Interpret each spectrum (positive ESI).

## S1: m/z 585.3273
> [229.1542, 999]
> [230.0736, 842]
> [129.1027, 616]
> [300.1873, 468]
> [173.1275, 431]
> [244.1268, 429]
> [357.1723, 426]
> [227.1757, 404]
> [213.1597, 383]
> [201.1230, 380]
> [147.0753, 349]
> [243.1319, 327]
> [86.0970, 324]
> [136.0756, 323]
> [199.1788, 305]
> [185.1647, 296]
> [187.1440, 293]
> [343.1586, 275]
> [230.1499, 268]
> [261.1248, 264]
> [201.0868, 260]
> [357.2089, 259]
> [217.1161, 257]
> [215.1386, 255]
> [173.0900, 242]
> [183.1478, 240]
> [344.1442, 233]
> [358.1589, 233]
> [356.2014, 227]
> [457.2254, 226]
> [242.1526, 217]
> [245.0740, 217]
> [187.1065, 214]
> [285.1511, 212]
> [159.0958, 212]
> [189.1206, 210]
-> By mass alone: 147.0753 C5H11N2O3+, 136.0756 C8H10NO+, 129.1027 C6H13N2O+, 86.0970 C5H12N+. Retention time: 3.5 min.

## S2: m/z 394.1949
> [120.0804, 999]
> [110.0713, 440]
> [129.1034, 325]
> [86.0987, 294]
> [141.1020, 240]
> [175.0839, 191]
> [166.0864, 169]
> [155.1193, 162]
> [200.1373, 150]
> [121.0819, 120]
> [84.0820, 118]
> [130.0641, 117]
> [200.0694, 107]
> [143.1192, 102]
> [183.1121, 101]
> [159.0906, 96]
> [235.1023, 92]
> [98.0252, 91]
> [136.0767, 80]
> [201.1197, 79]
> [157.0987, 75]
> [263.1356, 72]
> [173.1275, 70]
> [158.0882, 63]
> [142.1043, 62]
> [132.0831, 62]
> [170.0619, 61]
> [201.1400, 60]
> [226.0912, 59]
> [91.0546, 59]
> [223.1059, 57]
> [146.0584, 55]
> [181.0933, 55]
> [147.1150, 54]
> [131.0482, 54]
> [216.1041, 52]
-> Likely formula C19H27N3O6 ([M+H]+, ion C19H28N3O6+). Estimated probability 0.81. Retention time: 3.5 min.
Assigned peaks: 91.0546: C7H7+ | 110.0713: C5H8N3+ | 120.0804: C8H10N+ | 130.0641: C9H8N+ | 131.0482: C9H7O+ | 141.1020: C7H13N2O+ | 159.0906: C10H11N2+ | 166.0864: C9H12NO2+ | 173.1275: C8H17N2O2+ | 183.1121: C9H15N2O2+ | 200.0694: C12H10NO2+ | 223.1059: C11H15N2O3+
Possible structures for C19H27N3O6 [M+H]+ (probability): Asp-Leu-Phe, CC(C)CC(NC(=O)C(N)CC(=O)O)C(=O)NC(Cc1ccccc1)C(=O)O 0.15 | Asp-Ile-Phe, CCC(C)C(NC(=O)C(N)CC(=O)O)C(=O)NC(Cc1ccccc1)C(=O)O 0.09 | Leu-Asp-Phe, CC(C)CC(N)C(=O)NC(CC(=O)O)C(=O)NC(Cc1ccccc1)C(=O)O 0.09 | Glu-Val-Phe, CC(C)C(NC(=O)C(N)CCC(=O)O)C(=O)NC(Cc1ccccc1)C(=O)O 0.04 | other 0.63

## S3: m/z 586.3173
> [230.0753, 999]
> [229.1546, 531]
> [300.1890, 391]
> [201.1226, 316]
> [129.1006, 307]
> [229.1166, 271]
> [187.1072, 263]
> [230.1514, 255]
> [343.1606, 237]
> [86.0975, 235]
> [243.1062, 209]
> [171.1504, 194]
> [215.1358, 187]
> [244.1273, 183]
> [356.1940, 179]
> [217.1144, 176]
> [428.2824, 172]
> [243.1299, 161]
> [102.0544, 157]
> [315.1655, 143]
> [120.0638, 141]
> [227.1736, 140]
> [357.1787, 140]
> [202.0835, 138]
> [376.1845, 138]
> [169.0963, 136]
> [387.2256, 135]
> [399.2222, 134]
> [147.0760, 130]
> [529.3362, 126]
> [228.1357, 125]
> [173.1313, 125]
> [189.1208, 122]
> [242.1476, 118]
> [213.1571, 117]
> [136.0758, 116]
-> By mass alone: 173.1313 C13H17+, 147.0760 C5H11N2O3+, 136.0758 C8H10NO+, 102.0544 C4H8NO2+. Retention time: 3.5 min.

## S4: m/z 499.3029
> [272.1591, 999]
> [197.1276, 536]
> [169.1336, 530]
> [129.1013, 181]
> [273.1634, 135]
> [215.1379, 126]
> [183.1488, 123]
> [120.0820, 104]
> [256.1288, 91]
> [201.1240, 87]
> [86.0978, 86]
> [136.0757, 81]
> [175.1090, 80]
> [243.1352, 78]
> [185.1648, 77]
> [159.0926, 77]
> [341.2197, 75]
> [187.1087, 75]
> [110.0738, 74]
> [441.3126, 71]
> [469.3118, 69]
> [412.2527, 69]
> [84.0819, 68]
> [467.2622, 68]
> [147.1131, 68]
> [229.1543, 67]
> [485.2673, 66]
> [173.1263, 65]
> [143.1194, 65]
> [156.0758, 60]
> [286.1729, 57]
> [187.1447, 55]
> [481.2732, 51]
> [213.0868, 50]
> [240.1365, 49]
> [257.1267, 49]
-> By mass alone: 169.1336 C9H17N2O+, 156.0758 C6H10N3O2+, 136.0757 C8H10NO+. Retention time: 3.5 min.

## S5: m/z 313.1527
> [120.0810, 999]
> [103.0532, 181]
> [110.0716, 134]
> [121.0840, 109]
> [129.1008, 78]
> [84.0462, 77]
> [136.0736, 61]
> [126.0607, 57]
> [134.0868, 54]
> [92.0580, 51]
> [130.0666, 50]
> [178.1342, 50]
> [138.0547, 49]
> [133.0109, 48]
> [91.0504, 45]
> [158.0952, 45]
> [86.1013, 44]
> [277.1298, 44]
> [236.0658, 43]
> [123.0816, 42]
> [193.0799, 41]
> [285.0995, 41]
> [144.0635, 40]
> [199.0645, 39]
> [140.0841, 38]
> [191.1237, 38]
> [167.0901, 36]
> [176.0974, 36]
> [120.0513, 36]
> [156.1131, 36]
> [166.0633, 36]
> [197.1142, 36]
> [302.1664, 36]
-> [M+H]+ of C18H20N2O3; a weak lead is Phe-Phe, NC(Cc1ccccc1)C(=O)NC(Cc1ccccc1)C(=O)O or something close to it. Class: Carboxylic acids and derivatives. Estimated probability 0.58. Retention time: 3.6 min.
Assigned peaks: 91.0504: C2H7N2O2+ | 103.0532: C8H7+ | 120.0810: C8H10N+ | 138.0547: C7H8NO2+ | 158.0952: C11H12N+
Possible structures for C18H20N2O3 [M+H]+ (probability): Phe-Phe, NC(Cc1ccccc1)C(=O)NC(Cc1ccccc1)C(=O)O 0.58 | other 0.42

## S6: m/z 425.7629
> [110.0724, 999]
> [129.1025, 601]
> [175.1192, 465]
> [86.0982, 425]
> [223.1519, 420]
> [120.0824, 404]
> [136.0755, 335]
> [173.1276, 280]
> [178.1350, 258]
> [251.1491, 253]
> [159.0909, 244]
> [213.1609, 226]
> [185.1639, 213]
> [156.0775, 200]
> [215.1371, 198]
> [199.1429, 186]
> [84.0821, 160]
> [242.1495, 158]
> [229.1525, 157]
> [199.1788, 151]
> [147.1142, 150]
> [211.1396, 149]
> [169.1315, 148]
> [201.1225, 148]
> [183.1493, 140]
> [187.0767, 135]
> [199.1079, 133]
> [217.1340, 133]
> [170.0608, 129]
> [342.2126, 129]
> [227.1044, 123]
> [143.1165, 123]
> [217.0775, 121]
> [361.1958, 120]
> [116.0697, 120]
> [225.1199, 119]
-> By mass alone: 159.0909 C10H11N2+, 129.1025 C6H13N2O+, 116.0697 C5H10NO2+. Retention time: 3.5 min.

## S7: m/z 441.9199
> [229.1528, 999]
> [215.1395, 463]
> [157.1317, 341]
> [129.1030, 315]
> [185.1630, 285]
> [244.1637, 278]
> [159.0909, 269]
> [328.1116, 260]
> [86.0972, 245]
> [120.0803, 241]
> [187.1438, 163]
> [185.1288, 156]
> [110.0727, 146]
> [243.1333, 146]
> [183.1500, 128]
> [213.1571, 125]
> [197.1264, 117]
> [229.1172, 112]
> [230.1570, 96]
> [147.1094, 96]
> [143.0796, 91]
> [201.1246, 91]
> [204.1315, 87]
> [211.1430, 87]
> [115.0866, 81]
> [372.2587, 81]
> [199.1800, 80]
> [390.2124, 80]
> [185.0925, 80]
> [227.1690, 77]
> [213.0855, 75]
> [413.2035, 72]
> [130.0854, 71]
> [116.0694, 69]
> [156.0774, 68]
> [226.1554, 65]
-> By mass alone: 159.0909 C10H11N2+, 120.0803 C8H10N+, 116.0694 C5H10NO2+, 115.0866 C5H11N2O+, 86.0972 C5H12N+. Retention time: 3.6 min.

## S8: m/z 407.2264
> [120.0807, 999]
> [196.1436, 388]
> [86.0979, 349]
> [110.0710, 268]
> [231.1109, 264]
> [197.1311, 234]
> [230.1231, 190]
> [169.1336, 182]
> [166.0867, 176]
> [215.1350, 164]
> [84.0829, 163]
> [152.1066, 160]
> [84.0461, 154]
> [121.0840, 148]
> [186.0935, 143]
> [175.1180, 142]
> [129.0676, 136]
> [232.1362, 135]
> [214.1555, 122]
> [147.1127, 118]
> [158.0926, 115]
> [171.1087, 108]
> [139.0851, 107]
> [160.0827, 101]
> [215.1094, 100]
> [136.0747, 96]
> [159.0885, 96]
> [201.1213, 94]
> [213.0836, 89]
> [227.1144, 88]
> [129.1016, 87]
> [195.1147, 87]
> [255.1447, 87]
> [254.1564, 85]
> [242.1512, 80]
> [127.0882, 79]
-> Ion formula probably C20H31N4O5+. A better scan would help confirm this. Estimated probability 0.77. Retention time: 3.5 min.
Assigned peaks: 110.0710: C5H8N3+ | 120.0807: C8H10N+ | 129.1016: C6H13N2O+ | 136.0747: C8H10NO+ | 147.1127: C6H15N2O2+ | 152.1066: C9H14NO+ | 158.0926: C6H12N3O2+ | 166.0867: C9H12NO2+ | 169.1336: C9H17N2O+ | 175.1180: C6H15N4O2+ | 196.1436: C10H18N3O+ | 197.1311: C15H17+ | 231.1109: C13H15N2O2+ | 255.1447: C11H19N4O3+
Possible structures for C20H30N4O5 [M+H]+ (probability): Leu-Gln-Phe, CC(C)CC(N)C(=O)NC(CCC(N)=O)C(=O)NC(Cc1ccccc1)C(=O)O 0.05 | Gln-Ile-Phe, CCC(C)C(NC(=O)C(N)CCC(N)=O)C(=O)NC(Cc1ccccc1)C(=O)O 0.04 | Leu-Phe-Gln, CC(C)CC(N)C(=O)NC(Cc1ccccc1)C(=O)NC(CCC(N)=O)C(=O)O 0.03 | Gln-Leu-Phe, CC(C)CC(NC(=O)C(N)CCC(N)=O)C(=O)NC(Cc1ccccc1)C(=O)O 0.03 | other 0.85

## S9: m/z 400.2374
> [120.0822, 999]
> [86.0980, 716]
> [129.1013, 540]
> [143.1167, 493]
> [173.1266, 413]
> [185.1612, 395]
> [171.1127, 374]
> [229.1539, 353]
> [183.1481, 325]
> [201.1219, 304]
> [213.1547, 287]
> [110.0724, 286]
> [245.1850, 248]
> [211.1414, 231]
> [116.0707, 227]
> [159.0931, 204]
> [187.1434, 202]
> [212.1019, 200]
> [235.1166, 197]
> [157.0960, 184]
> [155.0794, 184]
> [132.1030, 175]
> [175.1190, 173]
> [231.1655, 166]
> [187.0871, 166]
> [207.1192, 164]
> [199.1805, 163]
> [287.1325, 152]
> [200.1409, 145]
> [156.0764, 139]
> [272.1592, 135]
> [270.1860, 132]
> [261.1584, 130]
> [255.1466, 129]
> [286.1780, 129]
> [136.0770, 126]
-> By mass alone: 116.0707 C5H10NO2+. Retention time: 3.5 min.

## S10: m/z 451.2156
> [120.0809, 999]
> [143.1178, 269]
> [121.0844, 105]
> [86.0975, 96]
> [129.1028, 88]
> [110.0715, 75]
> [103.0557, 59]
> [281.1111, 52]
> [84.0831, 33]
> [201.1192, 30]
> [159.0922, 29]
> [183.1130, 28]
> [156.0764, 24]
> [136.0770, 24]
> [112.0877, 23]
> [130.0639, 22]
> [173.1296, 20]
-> Likely formula C21H30N4O7 ([M+H]+, ion C21H31N4O7+). Estimated probability 0.79. Retention time: 3.6 min.
Assigned peaks: 110.0715: C5H8N3+ | 120.0809: C8H10N+ | 129.1028: C6H13N2O+ | 143.1178: C7H15N2O+ | 281.1111: C13H17N2O5+

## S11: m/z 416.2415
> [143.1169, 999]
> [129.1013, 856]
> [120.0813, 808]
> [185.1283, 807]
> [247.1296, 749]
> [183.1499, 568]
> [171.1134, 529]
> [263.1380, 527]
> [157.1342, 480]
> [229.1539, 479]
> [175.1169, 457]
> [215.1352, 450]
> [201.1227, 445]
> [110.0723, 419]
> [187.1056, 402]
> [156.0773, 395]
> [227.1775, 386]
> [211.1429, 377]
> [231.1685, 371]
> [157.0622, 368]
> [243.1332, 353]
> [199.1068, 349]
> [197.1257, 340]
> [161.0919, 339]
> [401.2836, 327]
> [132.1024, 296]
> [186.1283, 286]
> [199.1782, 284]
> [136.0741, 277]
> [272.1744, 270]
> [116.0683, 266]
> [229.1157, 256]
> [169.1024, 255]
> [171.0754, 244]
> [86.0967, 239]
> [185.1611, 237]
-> By mass alone: 171.0754 C7H11N2O3+, 132.1024 C6H14NO2+, 120.0813 C8H10N+, 86.0967 C5H12N+. Retention time: 3.5 min.

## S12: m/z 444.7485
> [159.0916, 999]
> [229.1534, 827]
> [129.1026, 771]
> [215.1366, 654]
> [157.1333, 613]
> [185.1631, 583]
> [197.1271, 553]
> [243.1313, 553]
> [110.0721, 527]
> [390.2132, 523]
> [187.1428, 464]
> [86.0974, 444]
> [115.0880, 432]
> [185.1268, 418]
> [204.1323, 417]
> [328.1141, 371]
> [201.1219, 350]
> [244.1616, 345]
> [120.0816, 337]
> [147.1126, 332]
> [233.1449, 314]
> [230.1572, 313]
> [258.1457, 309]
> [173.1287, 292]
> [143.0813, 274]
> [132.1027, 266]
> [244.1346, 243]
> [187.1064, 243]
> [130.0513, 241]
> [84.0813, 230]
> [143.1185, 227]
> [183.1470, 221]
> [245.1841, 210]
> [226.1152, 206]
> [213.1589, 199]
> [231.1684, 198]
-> By mass alone: 159.0916 C10H11N2+, 157.1333 C8H17N2O+, 143.1185 C7H15N2O+, 143.0813 C6H11N2O2+, 129.1026 C6H13N2O+, 84.0813 C5H10N+. Retention time: 3.5 min.

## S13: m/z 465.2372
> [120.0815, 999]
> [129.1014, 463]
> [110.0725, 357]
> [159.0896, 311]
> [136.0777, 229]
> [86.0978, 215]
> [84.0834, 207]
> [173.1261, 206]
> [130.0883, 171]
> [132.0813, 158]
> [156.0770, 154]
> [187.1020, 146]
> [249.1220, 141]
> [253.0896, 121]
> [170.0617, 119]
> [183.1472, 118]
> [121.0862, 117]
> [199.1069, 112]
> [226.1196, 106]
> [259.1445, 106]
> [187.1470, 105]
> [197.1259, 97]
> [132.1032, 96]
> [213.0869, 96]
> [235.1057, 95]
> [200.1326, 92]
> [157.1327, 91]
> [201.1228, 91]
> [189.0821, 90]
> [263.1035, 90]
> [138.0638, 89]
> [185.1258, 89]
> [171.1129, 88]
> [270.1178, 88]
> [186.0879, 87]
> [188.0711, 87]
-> By mass alone: 132.0813 C9H10N+. Retention time: 3.5 min.

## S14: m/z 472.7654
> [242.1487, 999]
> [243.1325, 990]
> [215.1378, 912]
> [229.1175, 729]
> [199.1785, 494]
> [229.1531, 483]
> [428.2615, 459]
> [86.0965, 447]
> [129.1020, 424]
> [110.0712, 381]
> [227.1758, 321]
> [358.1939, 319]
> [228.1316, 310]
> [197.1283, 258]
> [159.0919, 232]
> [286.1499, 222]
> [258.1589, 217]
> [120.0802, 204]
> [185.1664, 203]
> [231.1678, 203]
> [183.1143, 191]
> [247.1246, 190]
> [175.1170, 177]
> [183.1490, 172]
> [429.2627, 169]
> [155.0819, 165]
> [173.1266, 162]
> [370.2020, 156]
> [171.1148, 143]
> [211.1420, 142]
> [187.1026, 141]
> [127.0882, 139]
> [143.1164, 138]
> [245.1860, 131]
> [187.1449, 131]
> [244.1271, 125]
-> By mass alone: 120.0802 C8H10N+, 86.0965 C5H12N+. Retention time: 3.5 min.

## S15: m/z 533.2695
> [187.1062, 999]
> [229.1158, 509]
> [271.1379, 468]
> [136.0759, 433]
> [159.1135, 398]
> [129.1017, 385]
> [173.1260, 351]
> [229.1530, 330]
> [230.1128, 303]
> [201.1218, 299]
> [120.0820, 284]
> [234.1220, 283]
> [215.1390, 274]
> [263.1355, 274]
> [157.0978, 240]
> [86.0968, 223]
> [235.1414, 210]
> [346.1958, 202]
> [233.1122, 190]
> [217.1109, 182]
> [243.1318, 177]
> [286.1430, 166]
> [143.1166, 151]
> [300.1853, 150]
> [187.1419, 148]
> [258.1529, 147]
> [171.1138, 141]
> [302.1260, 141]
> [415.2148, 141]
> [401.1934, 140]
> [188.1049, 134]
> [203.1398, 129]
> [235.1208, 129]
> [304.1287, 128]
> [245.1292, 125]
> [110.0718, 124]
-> [M+H]+ of C25H36N6O7; a weak lead is CC(C)C(NC(=O)CN)C(=O)NC(CC(N)=O)C(=O)NC(Cc1ccccc1)C(=O)N1CCCC1C(=O)O or something close to it. A better scan would help confirm this. Estimated probability 0.56. Retention time: 3.5 min.
Assigned peaks: 86.0968: C5H12N+ | 110.0718: C5H8N3+ | 129.1017: C6H13N2O+ | 136.0759: C8H10NO+ | 215.1390: C10H19N2O3+ | 229.1158: C8H15N5O3+• | 230.1128: C9H16N3O4+ | 233.1122: C9H17N2O5+ | 235.1208: C13H17NO3+• | 245.1292: C14H17N2O2+ | 271.1379: C11H19N4O4+ | 286.1430: C17H20NO3+ | 300.1853: C9H26N5O6+ | 302.1260: C16H18N2O4+• | 304.1287: C15H18N3O4+ | 346.1958: C15H28N3O6+
Possible structures for C25H36N6O7 [M+H]+ (probability): CC(C)C(NC(=O)CN)C(=O)NC(CC(N)=O)C(=O)NC(Cc1ccccc1)C(=O)N1CCCC1C(=O)O 0.56 | other 0.44

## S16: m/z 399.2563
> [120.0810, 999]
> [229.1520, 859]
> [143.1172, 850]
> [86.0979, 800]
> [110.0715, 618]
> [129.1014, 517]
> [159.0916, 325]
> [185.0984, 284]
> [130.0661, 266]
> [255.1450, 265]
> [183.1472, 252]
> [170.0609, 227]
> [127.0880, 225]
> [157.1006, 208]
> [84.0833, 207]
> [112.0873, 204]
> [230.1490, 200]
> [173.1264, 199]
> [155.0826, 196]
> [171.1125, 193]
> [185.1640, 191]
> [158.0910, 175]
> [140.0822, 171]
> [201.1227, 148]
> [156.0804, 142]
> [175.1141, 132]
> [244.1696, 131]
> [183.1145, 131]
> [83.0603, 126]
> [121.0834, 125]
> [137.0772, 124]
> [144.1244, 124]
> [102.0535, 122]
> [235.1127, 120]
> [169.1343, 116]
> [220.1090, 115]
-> Likely formula C19H34N4O5 ([M+H]+, ion C19H35N4O5+). A better scan would help confirm this. Estimated probability 0.72. Retention time: 3.5 min.
Assigned peaks: 83.0603: C4H7N2+ | 110.0715: C5H8N3+ | 112.0873: C5H10N3+ | 120.0810: C8H10N+ | 129.1014: C6H13N2O+ | 140.0822: C6H10N3O+ | 143.1172: C7H15N2O+ | 156.0804: C11H10N+ | 157.1006: C12H13+ | 159.0916: C10H11N2+ | 171.1125: C8H15N2O2+ | 185.1640: C10H21N2O+ | 201.1227: C9H17N2O3+ | 220.1090: C13H16O3+• | 230.1490: C10H20N3O3+ | 244.1696: C16H22NO+ | 255.1450: C11H19N4O3+
Possible structures for C19H34N4O5 [M+H]+ (probability): CCC(C)C(NC(=O)C1CCCN1C(=O)C(NC(=O)C(C)N)C(C)C)C(=O)O 0.12 | other 0.88

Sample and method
Sample origin: Mus musculus
MS platform: maXis 4G
Preparation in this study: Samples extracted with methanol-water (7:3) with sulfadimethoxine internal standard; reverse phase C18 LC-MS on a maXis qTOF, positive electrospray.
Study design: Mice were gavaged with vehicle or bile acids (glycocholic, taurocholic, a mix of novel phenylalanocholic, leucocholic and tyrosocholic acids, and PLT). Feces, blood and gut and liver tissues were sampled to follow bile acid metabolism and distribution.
Material: duodenum
Extract: methanol-water (7:3)
Treatment: vehicle
Title: Bile acids gavage experiment
Tags: bile acids, mice
